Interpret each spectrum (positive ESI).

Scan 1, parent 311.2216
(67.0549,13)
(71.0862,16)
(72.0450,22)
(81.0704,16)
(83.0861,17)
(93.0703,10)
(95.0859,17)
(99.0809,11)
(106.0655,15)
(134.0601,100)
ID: Ion formula C18H31O4+; adduct and structure open. Some main peaks are unassigned, so the spectrum may be mixed. Retention time: 527 s.

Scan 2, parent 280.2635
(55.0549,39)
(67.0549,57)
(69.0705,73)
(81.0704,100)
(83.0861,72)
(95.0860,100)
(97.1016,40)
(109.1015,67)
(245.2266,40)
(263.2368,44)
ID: Ion formula C18H34NO+; adduct and structure open. Class: Fatty Acyls. (p = 1.00). Retention time: 578 s.
Peak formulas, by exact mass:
  55.0549: C4H7+
  67.0549: C5H7+
  69.0705: C5H9+
  81.0704: C6H9+ (loss of C12H25NO)
  83.0861: C6H11+ (loss of C12H23NO)
  95.0860: C7H11+ (loss of C11H23NO)
  97.1016: C7H13+ (loss of C11H21NO)
  109.1015: C8H13+ (loss of C10H21NO)
  245.2266: C18H29+ (loss of H2O + NH3)

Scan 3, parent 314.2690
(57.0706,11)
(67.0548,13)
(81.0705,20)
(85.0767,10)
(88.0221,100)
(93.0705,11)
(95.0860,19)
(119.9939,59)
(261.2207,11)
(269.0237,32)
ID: Ion formula C18H36NO3+; adduct and structure open. Some main peaks are unassigned, so the spectrum may be mixed. Retention time: 544 s.

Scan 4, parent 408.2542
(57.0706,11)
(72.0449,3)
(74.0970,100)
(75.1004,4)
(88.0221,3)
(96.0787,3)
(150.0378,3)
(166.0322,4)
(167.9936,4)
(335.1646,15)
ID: Fragments with one fitting formula: 74.0970 C4H12N+. Tentative formulas, best first: C26H34NO3+ 0.29. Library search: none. Retention time: 570 s.

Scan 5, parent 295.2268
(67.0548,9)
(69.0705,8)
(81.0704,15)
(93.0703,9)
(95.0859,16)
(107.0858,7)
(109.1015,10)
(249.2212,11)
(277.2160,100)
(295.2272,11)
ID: Ion formula C18H31O3+; adduct and structure open. Retention time: 579 s.

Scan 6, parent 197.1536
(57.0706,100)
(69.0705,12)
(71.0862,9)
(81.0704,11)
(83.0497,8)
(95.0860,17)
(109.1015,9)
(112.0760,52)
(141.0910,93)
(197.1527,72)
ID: Precursor loses C4H8 to 141.0910. Fragments with one fitting formula: 141.0910 C8H13O2+, 109.1015 C8H13+, 95.0860 C7H11+, 83.0497 C5H7O+, 81.0704 C6H9+, 71.0862 C5H11+, 69.0705 C5H9+, 57.0706 C4H9+. Formula: undetermined. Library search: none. Retention time: 569 s.

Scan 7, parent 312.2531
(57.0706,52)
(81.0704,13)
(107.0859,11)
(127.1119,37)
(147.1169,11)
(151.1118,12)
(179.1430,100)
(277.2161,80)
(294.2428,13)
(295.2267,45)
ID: Ion C18H34NO3+, likely [M+NH4]+ of C18H30O3; structure open. (p = 0.81). Retention time: 555 s.
Structure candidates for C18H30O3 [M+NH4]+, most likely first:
  7-(5-heptylfuran-2-yl)heptanoic acid, CCCCCCCc1ccc(CCCCCCC(=O)O)o1, p=14%
  none of these, p=86%
Peak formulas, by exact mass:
  57.0706: C4H9+
  81.0704: C6H9+
  107.0859: C8H11+
  127.1119: C8H15O+ (loss of C10H19NO2)
  147.1169: C11H15+ (loss of C7H19NO3)
  151.1118: C10H15O+ (loss of C8H19NO2)
  179.1430: C12H19O+ (loss of C6H15NO2)
  277.2161: C18H29O2+ (loss of H2O + NH3)
  294.2428: C18H32NO2+ (loss of H2O)

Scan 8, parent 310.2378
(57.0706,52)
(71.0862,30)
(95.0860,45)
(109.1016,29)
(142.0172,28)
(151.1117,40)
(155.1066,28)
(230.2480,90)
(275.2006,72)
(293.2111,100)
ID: Ion formula C18H32NO3+; adduct and structure open. This scan alone may not settle the call. (p = 0.97). Retention time: 514 s.
Peak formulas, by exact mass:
  57.0706: C4H9+
  71.0862: C5H11+
  95.0860: C7H11+
  109.1016: C8H13+
  151.1117: C10H15O+ (loss of C8H17NO2)
  155.1066: C9H15O2+ (loss of C9H17NO)
  275.2006: C18H27O2+ (loss of H2O + NH3)
  293.2111: C18H29O3+ (loss of NH3)

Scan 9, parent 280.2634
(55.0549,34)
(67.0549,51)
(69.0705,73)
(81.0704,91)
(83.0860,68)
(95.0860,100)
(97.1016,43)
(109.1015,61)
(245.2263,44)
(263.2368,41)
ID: Ion formula C18H34NO+; adduct and structure open. Class: Fatty Acyls. (p = 1.00). Retention time: 583 s.
Peak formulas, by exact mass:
  55.0549: C4H7+
  67.0549: C5H7+
  69.0705: C5H9+
  81.0704: C6H9+ (loss of C12H25NO)
  83.0860: C6H11+ (loss of C12H23NO)
  95.0860: C7H11+ (loss of C11H23NO)
  97.1016: C7H13+ (loss of C11H21NO)
  109.1015: C8H13+ (loss of C10H21NO)
  245.2263: C18H29+ (loss of H2O + NH3)

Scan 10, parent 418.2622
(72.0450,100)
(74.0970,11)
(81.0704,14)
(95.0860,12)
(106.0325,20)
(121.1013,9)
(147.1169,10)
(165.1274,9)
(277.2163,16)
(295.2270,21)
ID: Ion C21H40NO5S+, likely [M+H]+ of C21H39NO5S; structure open. (p = 0.85). Retention time: 575 s.
Peak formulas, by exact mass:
  72.0450: C3H6NO+
  74.0970: C4H12N+
  81.0704: C6H9+
  95.0860: C7H11+
  106.0325: C3H8NOS+
  121.1013: C9H13+
  147.1169: C11H15+
  165.1274: C11H17O+
  277.2163: C18H29O2+ (loss of C3H11NO3S)
  295.2270: C18H31O3+ (loss of C3H9NO2S)

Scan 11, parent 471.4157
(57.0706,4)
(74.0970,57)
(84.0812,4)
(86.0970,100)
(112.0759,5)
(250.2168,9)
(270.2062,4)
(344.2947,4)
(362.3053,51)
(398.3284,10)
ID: Fragments with one fitting formula: 112.0759 C6H10NO+, 86.0970 C5H12N+, 74.0970 C4H12N+. Often a marker: 86.0970 (leucine or isoleucine immonium); isomers are possible. Formula: undetermined. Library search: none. Retention time: 537 s.

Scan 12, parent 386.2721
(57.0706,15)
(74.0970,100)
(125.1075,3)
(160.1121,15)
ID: Fragments with one fitting formula: 160.1121 C11H14N+, 74.0970 C4H12N+. Tentative formulas, best first: C21H40NO3S+ 0.45. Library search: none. Retention time: 573 s.

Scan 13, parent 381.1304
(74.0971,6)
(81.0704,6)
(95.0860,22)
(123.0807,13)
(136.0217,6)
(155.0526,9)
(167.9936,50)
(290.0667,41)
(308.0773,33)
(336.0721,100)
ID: Fragments with one fitting formula: 123.0807 C8H11O+, 95.0860 C7H11+, 81.0704 C6H9+, 74.0971 C4H12N+. Formula: undetermined. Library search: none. Retention time: 521 s.

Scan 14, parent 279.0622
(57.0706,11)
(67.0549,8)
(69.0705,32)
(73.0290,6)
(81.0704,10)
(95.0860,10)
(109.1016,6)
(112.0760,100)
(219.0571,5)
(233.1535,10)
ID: Tentative formulas, best first: C13H15N2OS2+ 0.74. If right, neutral C13H14N2OS2, [M+H]+. Assuming C13H15N2OS2+: main product ions: 112.0760 C6H10NO+, 95.0860 C7H11+, 81.0704 C6H9+, 69.0705 C5H9+, 67.0549 C5H7+, 57.0706 C4H9+. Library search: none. Retention time: 549 s.

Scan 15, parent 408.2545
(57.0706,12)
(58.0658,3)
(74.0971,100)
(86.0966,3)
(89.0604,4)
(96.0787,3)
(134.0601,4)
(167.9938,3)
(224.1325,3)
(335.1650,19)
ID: Fragments with one fitting formula: 74.0971 C4H12N+. Tentative formulas, best first: C26H34NO3+ 0.16. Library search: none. Retention time: 548 s.

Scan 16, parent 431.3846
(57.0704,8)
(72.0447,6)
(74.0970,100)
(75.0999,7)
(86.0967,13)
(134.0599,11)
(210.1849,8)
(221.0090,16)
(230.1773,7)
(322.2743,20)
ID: Fragments with one fitting formula: 86.0967 C5H12N+, 74.0970 C4H12N+, 72.0447 C3H6NO+, 57.0704 C4H9+. Tentative formulas, best first: C24H51N2O4+ 0.35. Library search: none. Retention time: 517 s.

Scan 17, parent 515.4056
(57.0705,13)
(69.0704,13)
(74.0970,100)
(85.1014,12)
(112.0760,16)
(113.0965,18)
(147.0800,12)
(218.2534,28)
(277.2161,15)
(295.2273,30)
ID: [2M+H]+ of C14H27NO3; a weak lead is N-Lauroylglycine, CCCCCCCCCCCC(=O)NCC(=O)O or something close to it. This ion alone may not settle the call. (p = 0.63). Retention time: 580 s.
Peak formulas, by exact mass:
  57.0705: C4H9+
  69.0704: C5H9+
  74.0970: C4H12N+
  85.1014: C6H13+
  112.0760: C6H10NO+
  113.0965: C7H13O+
  147.0800: C10H11O+
  295.2273: C18H31O3+

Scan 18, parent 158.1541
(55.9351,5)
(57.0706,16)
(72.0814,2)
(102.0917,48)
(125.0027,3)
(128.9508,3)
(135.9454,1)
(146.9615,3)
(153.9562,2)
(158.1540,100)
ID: Ion C9H20NO+, likely [M+H]+ of C9H19NO; structure open. (p = 0.87). Retention time: 515 s.
Structure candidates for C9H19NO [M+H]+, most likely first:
  3-methyl-N-(2-methylpropyl)butanamide, CC(C)CNC(=O)CC(C)C, p=6%
  N-(2-methylpropyl)pentanamide, CCCCC(=O)NCC(C)C, p=6%
  N,N-dibutylformamide, CCCCN(C=O)CCCC, p=5%
  none of these, p=83%
Peak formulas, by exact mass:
  57.0706: C4H9+ (loss of C5H11NO)
  102.0917: C5H12NO+ (loss of C4H8)
  158.1540: C9H20NO+ (precursor)

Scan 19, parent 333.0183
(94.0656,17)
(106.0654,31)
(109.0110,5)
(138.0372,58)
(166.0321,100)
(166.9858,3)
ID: Fragments with one fitting formula: 106.0654 C7H8N+, 94.0656 C6H8N+. Formula: undetermined. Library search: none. Retention time: 571 s.

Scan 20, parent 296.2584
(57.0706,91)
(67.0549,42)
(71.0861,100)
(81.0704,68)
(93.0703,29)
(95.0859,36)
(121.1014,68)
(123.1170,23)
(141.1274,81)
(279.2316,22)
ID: Ion C18H34NO2+, likely [M+NH4]+ of C18H30O2; structure open. (p = 0.71). Retention time: 538 s.
Peak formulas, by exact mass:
  57.0706: C4H9+
  67.0549: C5H7+
  71.0861: C5H11+
  81.0704: C6H9+
  93.0703: C7H9+
  95.0859: C7H11+
  121.1014: C9H13+ (loss of C9H21NO2)
  123.1170: C9H15+ (loss of C9H19NO2)
  141.1274: C9H17O+ (loss of C9H17NO)

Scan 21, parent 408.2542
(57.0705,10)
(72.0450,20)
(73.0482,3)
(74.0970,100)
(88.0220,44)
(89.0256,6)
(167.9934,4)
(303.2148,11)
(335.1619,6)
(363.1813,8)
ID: Fragments with one fitting formula: 74.0970 C4H12N+, 72.0450 C3H6NO+, 57.0705 C4H9+. Formula: undetermined. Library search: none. Retention time: 577 s.

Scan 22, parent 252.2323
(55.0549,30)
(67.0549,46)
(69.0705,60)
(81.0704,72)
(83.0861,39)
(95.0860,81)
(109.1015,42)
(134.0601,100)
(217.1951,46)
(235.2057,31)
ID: Ion formula C16H30NO+; adduct and structure open. Class: Fatty Acyls. (p = 1.00). Retention time: 522 s.
Peak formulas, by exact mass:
  55.0549: C4H7+ (loss of C12H23NO)
  67.0549: C5H7+ (loss of C11H23NO)
  69.0705: C5H9+ (loss of C11H21NO)
  81.0704: C6H9+ (loss of C10H21NO)
  83.0861: C6H11+ (loss of C10H19NO)
  95.0860: C7H11+ (loss of C9H19NO)
  109.1015: C8H13+ (loss of C8H17NO)
  217.1951: C16H25+ (loss of H2O + NH3)
  235.2057: C16H27O+ (loss of NH3)

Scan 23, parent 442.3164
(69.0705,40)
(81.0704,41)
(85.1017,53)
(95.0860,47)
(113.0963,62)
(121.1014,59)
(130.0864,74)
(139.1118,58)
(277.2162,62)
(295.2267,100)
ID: Best ion formula, uncertain: C24H44NO6+. (p = 0.84). Retention time: 578 s.
Peak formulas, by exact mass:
  69.0705: C5H9+
  81.0704: C6H9+
  85.1017: C6H13+
  95.0860: C7H11+
  113.0963: C7H13O+
  121.1014: C9H13+
  130.0864: C6H12NO2+
  139.1118: C9H15O+
  277.2162: C18H29O2+ (loss of C6H15NO4)

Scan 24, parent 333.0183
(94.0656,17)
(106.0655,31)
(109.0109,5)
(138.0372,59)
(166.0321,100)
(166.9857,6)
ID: Fragments with one fitting formula: 106.0655 C7H8N+, 94.0656 C6H8N+. Formula: undetermined. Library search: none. Retention time: 560 s.

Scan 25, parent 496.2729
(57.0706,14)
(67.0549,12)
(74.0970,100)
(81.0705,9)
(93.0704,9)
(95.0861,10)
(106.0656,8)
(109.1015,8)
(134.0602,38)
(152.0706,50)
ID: Ion C26H42NO6S+, likely [M+H]+ of C26H41NO6S; structure open. (p = 0.84). Retention time: 538 s.
Peak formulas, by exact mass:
  57.0706: C4H9+
  67.0549: C5H7+
  74.0970: C4H12N+
  81.0705: C6H9+
  93.0704: C7H9+
  95.0861: C7H11+
  106.0656: C7H8N+
  109.1015: C8H13+
  134.0602: C8H8NO+
  152.0706: C8H10NO2+

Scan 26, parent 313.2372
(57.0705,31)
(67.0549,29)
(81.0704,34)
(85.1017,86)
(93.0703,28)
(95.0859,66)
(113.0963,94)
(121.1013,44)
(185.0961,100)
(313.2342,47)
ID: Ion formula C18H33O4+; adduct and structure open. (p = 0.99). Retention time: 581 s.
Peak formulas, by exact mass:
  57.0705: C4H9+
  67.0549: C5H7+
  81.0704: C6H9+
  85.1017: C6H13+
  93.0703: C7H9+
  95.0859: C7H11+
  113.0963: C7H13O+
  121.1013: C9H13+ (loss of C9H20O4)

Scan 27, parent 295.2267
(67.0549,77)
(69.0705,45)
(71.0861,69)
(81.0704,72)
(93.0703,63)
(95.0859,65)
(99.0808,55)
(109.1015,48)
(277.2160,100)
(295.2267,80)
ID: Ion formula C18H31O3+; adduct and structure open. (p = 1.00). Retention time: 573 s.
Peak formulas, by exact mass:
  67.0549: C5H7+
  69.0705: C5H9+
  71.0861: C5H11+
  81.0704: C6H9+
  93.0703: C7H9+
  95.0859: C7H11+
  99.0808: C6H11O+ (loss of C12H20O2)
  109.1015: C8H13+ (loss of C10H18O3)
  295.2267: C18H31O3+ (precursor)

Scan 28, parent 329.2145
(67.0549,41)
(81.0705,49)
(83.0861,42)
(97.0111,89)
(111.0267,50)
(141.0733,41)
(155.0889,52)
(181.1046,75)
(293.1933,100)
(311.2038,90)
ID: Best ion formula, uncertain: C18H33O3S+. (p = 0.76). Retention time: 578 s.
Peak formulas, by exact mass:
  67.0549: C5H7+
  81.0705: C6H9+
  83.0861: C6H11+
  97.0111: C5H5S+
  111.0267: C6H7S+
  141.0733: C8H13S+ (loss of C10H20O3)
  155.0889: C9H15S+ (loss of C9H18O3)
  181.1046: C11H17S+ (loss of C7H16O3)

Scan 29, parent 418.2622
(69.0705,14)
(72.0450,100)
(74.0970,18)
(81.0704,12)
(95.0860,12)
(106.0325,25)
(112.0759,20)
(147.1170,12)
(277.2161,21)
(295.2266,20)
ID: Ion C21H40NO5S+, likely [M+H]+ of C21H39NO5S; structure open. (p = 0.85). Retention time: 581 s.
Peak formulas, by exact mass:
  69.0705: C5H9+
  72.0450: C3H6NO+
  74.0970: C4H12N+
  81.0704: C6H9+
  95.0860: C7H11+
  106.0325: C3H8NOS+
  112.0759: C6H10NO+
  147.1170: C11H15+

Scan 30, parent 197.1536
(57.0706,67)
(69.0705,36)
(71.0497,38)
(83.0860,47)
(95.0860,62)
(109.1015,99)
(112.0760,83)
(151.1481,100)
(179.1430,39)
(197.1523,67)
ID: Precursor loses H2O to 179.1430, CH2O2 to 151.1481. Fragments with one fitting formula: 151.1481 C11H19+, 109.1015 C8H13+, 95.0860 C7H11+, 83.0860 C6H11+, 71.0497 C4H7O+, 69.0705 C5H9+, 57.0706 C4H9+. Formula: undetermined. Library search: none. Retention time: 580 s.

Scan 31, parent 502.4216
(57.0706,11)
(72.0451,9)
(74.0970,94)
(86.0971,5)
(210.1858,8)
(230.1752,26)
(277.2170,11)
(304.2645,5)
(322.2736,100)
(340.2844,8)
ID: Fragments with one fitting formula: 86.0971 C5H12N+, 74.0970 C4H12N+, 72.0451 C3H6NO+. Formula: undetermined. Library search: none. Retention time: 532 s.

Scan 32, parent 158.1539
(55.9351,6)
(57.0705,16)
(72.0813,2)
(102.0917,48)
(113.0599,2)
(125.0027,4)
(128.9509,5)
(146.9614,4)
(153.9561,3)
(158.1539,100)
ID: Ion C9H20NO+, likely [M+H]+ of C9H19NO; structure open. (p = 0.88). Retention time: 532 s.
Structure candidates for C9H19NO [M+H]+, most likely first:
  3-methyl-N-(2-methylpropyl)butanamide, CC(C)CNC(=O)CC(C)C, p=6%
  N-(2-methylpropyl)pentanamide, CCCCC(=O)NCC(C)C, p=6%
  N,N-dibutylformamide, CCCCN(C=O)CCCC, p=5%
  none of these, p=83%
Peak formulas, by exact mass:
  57.0705: C4H9+ (loss of C5H11NO)
  72.0813: C4H10N+ (loss of C5H10O)
  102.0917: C5H12NO+ (loss of C4H8)
  158.1539: C9H20NO+ (precursor)

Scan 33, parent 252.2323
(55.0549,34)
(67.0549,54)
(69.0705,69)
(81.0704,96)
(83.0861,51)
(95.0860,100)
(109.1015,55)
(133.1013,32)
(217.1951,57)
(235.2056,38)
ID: Tentatively the lipid FA 16:2 amide (C16H29NO, [M+H]+). (p = 0.54). Retention time: 530 s.
Peak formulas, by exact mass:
  55.0549: C4H7+ (loss of C12H23NO)
  67.0549: C5H7+ (loss of C11H23NO)
  69.0705: C5H9+ (loss of C11H21NO)
  81.0704: C6H9+ (loss of C10H21NO)
  83.0861: C6H11+ (loss of C10H19NO)
  95.0860: C7H11+ (loss of C9H19NO)
  109.1015: C8H13+ (loss of C8H17NO)
  133.1013: C10H13+ (loss of C6H17NO)
  217.1951: C16H25+ (loss of H2O + NH3)
  235.2056: C16H27O+ (loss of NH3)

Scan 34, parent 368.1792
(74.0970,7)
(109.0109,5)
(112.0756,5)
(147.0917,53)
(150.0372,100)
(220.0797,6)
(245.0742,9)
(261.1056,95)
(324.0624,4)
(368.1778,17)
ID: Best ion formula, uncertain: C21H26N3OS+. (p = 0.56). Retention time: 558 s.
Peak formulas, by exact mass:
  74.0970: C4H12N+
  109.0109: C6H5S+
  112.0756: C6H10NO+
  147.0917: C9H11N2+
  150.0372: C8H8NS+
  220.0797: C12H14NOS+ (loss of C9H12N2)
  245.0742: C13H13N2OS+ (loss of C8H13N)
  261.1056: C14H17N2OS+ (loss of C7H9N)
  368.1778: C21H26N3OS+ (precursor)

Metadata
MS platform: Q Exactive HF
Preparation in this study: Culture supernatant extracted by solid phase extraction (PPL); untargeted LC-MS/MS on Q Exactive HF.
Study design: Exo-metabolomics of culture supernatant from iron oxidizing bacteria, compared with medium blanks. Supernatants were solid phase extracted and analysed by untargeted LC-MS/MS.
Material: culture supernatant
Extract: solid phase extraction (PPL)
Title: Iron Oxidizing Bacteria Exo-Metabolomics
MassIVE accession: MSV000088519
